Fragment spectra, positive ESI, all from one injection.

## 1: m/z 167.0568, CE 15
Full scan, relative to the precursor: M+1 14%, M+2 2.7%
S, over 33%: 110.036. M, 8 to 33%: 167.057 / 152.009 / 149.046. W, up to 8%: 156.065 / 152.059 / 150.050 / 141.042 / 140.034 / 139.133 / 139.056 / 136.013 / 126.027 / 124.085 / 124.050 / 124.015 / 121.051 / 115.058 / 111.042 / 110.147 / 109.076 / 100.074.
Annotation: Tentatively 1-Methylxanthine, Cn1c(=O)[nH]c2nc[nH]c2c1=O (C6H6N4O2, [M+H]+). RT 54 s.
Candidates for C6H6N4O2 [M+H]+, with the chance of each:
1-Methylxanthine, Cn1c(=O)[nH]c2nc[nH]c2c1=O: 0.64
3-imino-5-methylpyrrolo[3,4-c]pyrazole-4,6-diol, Cn1c(O)c2c(c1O)C(=N)N=N2: 0.05
none of these: 0.31
Fragment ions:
m/z 110.036 C4H4N3O+ (C2H3NO lost)
m/z 124.015 C4H2N3O2+ (C2H5N lost)
m/z 141.042 C4H5N4O2+ (C2H2 lost)
m/z 149.046 C6H5N4O+ (H2O lost)
m/z 167.057 C6H7N4O2+ (precursor)

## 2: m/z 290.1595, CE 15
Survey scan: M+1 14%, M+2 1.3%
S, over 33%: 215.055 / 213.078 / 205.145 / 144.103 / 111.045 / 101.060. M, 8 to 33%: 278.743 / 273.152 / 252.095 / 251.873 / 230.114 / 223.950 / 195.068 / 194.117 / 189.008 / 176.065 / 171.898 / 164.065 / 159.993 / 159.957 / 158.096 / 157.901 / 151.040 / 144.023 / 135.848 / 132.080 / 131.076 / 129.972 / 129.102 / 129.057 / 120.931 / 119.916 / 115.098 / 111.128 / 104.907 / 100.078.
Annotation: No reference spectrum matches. No formula scored well. Neutral losses: C6H10O4 to 144.103. By mass alone: 158.096 C11H12N+, 111.045 C6H7O2+. RT 60 s.

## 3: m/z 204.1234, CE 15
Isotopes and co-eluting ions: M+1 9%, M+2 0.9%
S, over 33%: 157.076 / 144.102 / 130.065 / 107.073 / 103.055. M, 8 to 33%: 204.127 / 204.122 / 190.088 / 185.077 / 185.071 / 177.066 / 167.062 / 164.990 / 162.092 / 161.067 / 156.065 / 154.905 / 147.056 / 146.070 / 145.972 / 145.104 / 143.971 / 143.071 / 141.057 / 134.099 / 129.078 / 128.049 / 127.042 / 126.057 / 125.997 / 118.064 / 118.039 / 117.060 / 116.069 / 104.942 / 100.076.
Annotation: Best ion formula, uncertain: C9H18NO4+. This scan alone may not settle the call. RT 53 s.

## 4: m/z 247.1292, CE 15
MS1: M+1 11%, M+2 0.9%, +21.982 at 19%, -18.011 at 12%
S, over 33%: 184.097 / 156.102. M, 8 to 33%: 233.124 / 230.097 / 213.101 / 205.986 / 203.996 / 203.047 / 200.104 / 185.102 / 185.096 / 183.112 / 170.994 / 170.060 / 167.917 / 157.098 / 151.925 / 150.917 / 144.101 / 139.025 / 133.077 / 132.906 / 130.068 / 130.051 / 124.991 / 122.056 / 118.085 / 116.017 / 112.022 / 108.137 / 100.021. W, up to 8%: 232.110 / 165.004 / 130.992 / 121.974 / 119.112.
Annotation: Best ion formula, uncertain: C10H19N2O5+. RT 65 s.
Candidates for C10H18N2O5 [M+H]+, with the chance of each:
gamma-glutamylvaline, CC(C)C(NC(=O)CCC(N)C(=O)O)C(=O)O: 0.38
none of these: 0.62
Fragment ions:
m/z 130.051 C5H8NO3+ (C5H11NO2 lost)
m/z 133.077 C8H9N2+ (C2H10O5 lost)
m/z 144.101 C7H14NO2+ (C3H5NO3 lost)
m/z 156.102 C8H14NO2+ (C2H5NO3 lost)
m/z 157.098 C7H13N2O2+ (C3H6O3 lost)
m/z 183.112 C9H15N2O2+ (CH2O2 + H2O lost)
m/z 184.097 C9H14NO3+ (CH5NO2 lost)

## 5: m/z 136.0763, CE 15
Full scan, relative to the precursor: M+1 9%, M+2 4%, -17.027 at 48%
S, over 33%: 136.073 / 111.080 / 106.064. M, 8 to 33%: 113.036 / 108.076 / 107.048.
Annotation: Best ion formula, uncertain: C8H10NO+. This scan alone may not settle the call. RT 65 s.

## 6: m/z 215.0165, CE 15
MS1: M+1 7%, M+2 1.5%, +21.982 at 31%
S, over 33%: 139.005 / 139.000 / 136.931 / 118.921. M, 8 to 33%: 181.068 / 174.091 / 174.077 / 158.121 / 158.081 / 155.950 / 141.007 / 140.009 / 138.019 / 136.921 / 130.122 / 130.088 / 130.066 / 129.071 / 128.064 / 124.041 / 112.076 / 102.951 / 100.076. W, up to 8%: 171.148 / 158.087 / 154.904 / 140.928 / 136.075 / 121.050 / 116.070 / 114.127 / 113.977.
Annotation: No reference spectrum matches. No formula scored well. RT 53 s.

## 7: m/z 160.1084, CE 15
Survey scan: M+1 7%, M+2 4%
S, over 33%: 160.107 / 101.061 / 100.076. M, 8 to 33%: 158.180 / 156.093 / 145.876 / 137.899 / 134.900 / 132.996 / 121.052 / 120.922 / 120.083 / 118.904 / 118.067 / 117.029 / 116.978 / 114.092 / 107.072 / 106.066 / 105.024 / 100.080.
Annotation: Best ion formula, uncertain: C6H14N3O2+. This scan alone may not settle the call. RT 63 s.

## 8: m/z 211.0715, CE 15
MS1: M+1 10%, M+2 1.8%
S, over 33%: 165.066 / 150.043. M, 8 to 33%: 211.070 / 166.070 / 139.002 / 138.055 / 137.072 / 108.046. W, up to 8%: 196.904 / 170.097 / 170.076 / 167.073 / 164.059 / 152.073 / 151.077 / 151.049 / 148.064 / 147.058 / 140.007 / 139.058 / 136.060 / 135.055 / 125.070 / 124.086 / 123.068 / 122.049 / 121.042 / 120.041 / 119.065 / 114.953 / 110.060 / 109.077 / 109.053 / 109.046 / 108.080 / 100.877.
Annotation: Tentatively 2-[(1-methyl-6-oxopyridine-3-carbonyl)amino]acetic acid, Cn1cc(C(=O)NCC(=O)O)ccc1=O (C9H10N2O4, [M+H]+). Likely class: Carboxylic acids and derivatives. RT 52 s.
Candidates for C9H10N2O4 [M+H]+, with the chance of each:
2-[(1-methyl-6-oxopyridine-3-carbonyl)amino]acetic acid, Cn1cc(C(=O)NCC(=O)O)ccc1=O: 0.62
none of these: 0.38
Fragment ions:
m/z 108.046 C6H6NO+ (C3H5NO3 lost)
m/z 137.072 C7H9N2O+ (C2H2O3 lost)
m/z 138.055 C7H8NO2+ (C2H3NO2 lost)
m/z 165.066 C8H9N2O2+ (CH2O2 lost)
m/z 211.070 C9H11N2O4+ (precursor)

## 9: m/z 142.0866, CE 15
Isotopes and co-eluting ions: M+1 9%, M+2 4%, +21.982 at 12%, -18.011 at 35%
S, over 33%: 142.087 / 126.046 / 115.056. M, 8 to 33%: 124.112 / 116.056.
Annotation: Best ion formula, uncertain: C7H12NO2+. This scan alone may not settle the call. Some main peaks are unassigned, so the spectrum may be mixed. RT 57 s.

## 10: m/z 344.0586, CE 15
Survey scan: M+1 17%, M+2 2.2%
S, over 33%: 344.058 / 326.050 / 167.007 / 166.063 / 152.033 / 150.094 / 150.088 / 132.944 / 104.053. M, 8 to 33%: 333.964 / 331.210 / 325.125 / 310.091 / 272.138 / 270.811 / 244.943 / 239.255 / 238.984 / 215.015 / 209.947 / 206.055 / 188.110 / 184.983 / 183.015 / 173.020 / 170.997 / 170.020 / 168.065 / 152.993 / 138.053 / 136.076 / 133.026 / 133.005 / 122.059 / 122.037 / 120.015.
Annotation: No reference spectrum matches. No formula scored well. Neutral losses: H2O to 326.050, C5H7NO3 to 215.015. RT 64 s.

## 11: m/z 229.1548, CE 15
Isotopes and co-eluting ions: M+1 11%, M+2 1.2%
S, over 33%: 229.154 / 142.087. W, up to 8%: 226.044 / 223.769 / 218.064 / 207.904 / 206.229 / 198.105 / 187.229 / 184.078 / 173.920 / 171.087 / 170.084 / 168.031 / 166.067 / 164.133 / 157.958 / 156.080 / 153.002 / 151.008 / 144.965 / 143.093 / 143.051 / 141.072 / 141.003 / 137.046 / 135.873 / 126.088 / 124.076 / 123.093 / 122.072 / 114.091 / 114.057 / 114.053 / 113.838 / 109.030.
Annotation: Tentatively Tmap, CC(C(=O)N1CCCC1C(=O)[O-])[N+](C)(C)C (C11H20N2O3, [M+H]+). This scan alone may not settle the call. RT 51 s.
Candidates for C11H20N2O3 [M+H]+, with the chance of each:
Tmap, CC(C(=O)N1CCCC1C(=O)[O-])[N+](C)(C)C: 0.67
none of these: 0.33
Fragment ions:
m/z 114.091 C6H12NO+ (C5H9NO2 lost)
m/z 124.076 C7H10NO+ (C4H11NO2 lost)
m/z 142.087 C7H12NO2+ (C4H9NO lost)
m/z 229.154 C11H21N2O3+ (precursor)

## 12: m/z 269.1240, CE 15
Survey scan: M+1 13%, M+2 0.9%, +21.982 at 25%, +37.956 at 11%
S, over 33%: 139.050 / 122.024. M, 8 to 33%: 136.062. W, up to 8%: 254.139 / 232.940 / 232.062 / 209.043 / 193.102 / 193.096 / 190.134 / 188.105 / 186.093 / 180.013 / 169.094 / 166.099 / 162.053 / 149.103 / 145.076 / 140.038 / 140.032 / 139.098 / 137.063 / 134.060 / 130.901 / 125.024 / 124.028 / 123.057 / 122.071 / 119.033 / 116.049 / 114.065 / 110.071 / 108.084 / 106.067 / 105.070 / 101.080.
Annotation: Best ion formula, uncertain: C11H17N4O4+. RT 50 s.
Fragment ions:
m/z 110.071 C5H8N3+ (C6H9NO4 lost)
m/z 114.065 C4H8N3O+ (C7H9NO3 lost)
m/z 122.024 C6H4NO2+ (C5H13N3O2 lost)
m/z 139.050 C6H7N2O2+ (C5H10N2O2 lost)
m/z 139.098 C6H11N4+ (C5H6O4 lost)

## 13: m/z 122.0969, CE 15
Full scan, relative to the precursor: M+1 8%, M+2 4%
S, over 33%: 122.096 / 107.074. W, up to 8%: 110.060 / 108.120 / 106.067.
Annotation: Best ion formula, uncertain: C8H12N+. RT 64 s.
Candidates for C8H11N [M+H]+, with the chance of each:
N,N-Dimethylaniline, CN(C)c1ccccc1: 0.13
2,4-Dimethylaniline, Cc1ccc(N)c(C)c1: 0.05
2,4,6-Trimethylpyridine, Cc1cc(C)nc(C)c1: 0.04
none of these: 0.78

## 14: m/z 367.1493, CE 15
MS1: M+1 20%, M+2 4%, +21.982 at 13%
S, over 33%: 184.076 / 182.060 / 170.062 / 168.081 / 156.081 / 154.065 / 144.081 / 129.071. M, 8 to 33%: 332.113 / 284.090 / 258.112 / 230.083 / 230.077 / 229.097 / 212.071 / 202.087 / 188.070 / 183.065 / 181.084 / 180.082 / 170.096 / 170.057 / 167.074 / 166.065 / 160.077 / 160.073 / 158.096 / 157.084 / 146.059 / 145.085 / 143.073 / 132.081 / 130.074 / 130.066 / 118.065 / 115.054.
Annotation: The ion at 184.076 would be the monomer if this is a proton-bound dimer. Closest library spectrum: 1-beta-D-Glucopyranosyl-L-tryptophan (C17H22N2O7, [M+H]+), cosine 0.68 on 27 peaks; too weak to name it. No formula scored well. Neutral losses: H2O + NH3 to 332.113. By mass alone: 158.096 C11H12N+, 144.081 C10H10N+, 132.081 C9H10N+, 130.066 C9H8N+, 129.071 C10H9+, 115.054 C9H7+. Often a marker: 130.066 (indole methylene); isomers are possible. RT 55 s.

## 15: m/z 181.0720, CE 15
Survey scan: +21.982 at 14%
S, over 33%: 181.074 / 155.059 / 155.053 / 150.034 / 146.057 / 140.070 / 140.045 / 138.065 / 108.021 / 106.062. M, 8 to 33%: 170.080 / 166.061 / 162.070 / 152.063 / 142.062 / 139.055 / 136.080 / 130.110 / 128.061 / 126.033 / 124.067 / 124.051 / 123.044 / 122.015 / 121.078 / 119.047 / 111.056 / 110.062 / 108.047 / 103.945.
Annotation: Best ion formula, uncertain: C7H9N4O2+. Some main peaks are unassigned, so the spectrum may be mixed. RT 57 s.

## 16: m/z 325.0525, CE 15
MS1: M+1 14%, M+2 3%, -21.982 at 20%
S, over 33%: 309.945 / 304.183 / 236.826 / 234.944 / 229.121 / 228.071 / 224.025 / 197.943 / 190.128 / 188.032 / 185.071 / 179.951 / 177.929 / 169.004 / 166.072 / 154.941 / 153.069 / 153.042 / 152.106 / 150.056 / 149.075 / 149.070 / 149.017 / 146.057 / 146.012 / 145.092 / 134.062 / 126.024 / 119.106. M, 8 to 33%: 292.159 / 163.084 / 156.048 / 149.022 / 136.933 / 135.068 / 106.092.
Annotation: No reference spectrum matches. No formula scored well. Neutral losses: C6H8O6 to 149.022. By mass alone: 119.106 C6H15O2+. RT 61 s.

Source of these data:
Mass spectrometer: Waters SYNAPT G2-S
